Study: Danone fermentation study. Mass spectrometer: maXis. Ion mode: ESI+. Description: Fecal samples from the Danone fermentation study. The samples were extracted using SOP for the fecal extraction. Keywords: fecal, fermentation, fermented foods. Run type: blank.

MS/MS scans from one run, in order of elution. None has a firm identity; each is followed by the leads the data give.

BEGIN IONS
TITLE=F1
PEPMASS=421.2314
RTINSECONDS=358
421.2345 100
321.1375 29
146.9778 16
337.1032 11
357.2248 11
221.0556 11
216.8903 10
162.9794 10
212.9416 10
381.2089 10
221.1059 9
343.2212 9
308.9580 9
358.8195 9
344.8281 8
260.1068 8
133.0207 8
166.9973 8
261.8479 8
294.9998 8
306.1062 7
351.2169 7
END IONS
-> Tentative composition C18H39NaO7P+.

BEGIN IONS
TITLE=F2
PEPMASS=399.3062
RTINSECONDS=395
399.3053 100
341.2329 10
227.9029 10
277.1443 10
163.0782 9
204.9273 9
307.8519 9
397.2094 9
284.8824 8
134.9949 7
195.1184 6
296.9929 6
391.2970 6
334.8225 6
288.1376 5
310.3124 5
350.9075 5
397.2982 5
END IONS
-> Tentative composition C21H44NaO5+. This ion alone may not settle the call.

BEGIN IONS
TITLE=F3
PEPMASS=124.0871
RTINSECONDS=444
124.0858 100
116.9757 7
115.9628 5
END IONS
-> Tentative composition C6H10N3+.

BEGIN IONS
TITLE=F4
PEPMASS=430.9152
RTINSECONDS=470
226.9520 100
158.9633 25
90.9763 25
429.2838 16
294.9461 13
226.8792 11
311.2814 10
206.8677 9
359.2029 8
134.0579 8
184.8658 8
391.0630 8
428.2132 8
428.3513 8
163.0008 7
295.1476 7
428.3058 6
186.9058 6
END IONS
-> Reads as inorganic or metal-containing ion.

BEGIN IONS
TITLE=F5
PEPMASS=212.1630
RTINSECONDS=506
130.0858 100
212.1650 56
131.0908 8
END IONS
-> Tentative composition C12H22NO2+. A better scan would help confirm this.
Peaks:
  130.0858: C6H12NO2+ (C6H10 lost)
  212.1650: C12H22NO2+ (precursor)
Chance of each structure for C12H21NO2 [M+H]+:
  cyclohexyl piperidine-2-carboxylate, O=C(OC1CCCCC1)C1CCCCN1: 0.14
  1-cyclohexylpiperidine-2-carboxylic acid, O=C(O)C1CCCCN1C1CCCCC1: 0.06
  something else: 0.80

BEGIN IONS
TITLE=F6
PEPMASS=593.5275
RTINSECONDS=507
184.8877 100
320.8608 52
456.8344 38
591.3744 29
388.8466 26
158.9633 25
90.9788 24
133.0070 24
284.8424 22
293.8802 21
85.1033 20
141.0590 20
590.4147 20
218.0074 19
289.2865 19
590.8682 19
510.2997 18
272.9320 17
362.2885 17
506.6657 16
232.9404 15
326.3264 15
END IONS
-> Reads as inorganic or metal-containing ion.

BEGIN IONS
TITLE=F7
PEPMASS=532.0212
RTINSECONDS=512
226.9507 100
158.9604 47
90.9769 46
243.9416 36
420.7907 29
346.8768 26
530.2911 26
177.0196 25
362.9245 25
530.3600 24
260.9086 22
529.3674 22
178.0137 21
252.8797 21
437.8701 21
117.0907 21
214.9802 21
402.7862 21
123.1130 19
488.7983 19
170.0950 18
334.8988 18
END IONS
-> Reads as inorganic or metal-containing ion.

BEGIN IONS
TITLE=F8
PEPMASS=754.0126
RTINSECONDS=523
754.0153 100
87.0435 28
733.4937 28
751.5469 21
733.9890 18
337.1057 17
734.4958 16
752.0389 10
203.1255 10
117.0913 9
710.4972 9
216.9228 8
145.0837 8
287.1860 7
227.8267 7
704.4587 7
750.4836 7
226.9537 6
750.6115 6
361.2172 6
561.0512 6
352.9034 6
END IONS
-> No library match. Formula: undetermined. Fragments with one fitting formula: 117.0913 C6H13O2+, 87.0435 C4H7O2+.

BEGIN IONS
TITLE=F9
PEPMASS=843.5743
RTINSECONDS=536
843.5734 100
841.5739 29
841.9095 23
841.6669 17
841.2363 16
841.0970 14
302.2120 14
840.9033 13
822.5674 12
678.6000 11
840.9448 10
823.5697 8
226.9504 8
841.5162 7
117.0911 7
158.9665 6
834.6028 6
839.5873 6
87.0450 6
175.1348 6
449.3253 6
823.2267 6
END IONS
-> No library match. Formula: undetermined. Precursor loses HF to 823.5697. Fragments with one fitting formula: 117.0911 C6H13O2+.

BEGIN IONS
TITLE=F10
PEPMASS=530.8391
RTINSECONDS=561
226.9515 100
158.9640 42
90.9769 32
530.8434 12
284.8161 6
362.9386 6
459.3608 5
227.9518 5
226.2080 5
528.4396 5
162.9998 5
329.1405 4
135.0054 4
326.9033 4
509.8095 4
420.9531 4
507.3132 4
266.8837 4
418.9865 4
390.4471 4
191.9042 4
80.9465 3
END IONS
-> Reads as inorganic or metal-containing ion.

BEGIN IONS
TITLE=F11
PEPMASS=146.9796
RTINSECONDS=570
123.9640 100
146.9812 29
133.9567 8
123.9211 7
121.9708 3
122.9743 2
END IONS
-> Reads as inorganic or metal-containing ion.

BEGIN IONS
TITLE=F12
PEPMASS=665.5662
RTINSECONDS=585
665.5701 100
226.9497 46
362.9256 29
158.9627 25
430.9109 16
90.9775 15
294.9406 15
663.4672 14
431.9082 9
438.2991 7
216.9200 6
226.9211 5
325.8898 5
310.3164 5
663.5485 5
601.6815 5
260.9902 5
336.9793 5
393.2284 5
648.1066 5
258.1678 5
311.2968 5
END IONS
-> Reads as inorganic or metal-containing ion.

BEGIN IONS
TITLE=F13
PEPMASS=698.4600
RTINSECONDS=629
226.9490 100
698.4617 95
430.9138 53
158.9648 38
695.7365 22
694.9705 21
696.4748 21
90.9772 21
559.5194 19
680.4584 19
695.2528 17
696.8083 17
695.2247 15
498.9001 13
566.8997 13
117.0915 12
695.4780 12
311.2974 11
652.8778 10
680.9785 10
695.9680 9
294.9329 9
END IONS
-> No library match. Formula: undetermined. Fragments with one fitting formula: 117.0915 C6H13O2+.

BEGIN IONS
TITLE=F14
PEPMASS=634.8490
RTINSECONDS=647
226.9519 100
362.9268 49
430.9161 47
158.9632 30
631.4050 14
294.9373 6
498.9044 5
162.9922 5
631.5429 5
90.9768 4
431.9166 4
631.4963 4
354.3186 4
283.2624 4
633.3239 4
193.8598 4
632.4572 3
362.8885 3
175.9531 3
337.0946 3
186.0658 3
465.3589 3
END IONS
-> Reads as inorganic or metal-containing ion.

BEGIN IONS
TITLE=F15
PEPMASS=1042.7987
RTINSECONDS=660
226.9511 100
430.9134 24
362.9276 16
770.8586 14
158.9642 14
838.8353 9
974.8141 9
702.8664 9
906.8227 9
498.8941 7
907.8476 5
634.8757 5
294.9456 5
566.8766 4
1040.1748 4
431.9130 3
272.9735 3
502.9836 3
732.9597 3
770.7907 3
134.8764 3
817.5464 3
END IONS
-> Tentative composition C64H109NNaO8+. This ion alone may not settle the call. Much of the strong signal is not assigned to this ion.

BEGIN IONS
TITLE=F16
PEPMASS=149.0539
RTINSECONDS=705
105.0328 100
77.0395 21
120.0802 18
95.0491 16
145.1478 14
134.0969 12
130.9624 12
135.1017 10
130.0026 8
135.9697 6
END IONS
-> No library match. Formula: undetermined.

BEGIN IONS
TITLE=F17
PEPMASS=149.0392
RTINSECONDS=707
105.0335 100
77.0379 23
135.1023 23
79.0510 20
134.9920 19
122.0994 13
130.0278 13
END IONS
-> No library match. Formula: undetermined.

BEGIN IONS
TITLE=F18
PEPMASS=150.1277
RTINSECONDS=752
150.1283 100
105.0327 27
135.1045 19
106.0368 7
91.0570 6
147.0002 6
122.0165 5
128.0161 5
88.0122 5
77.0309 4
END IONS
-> Tentative composition C10H16N+.
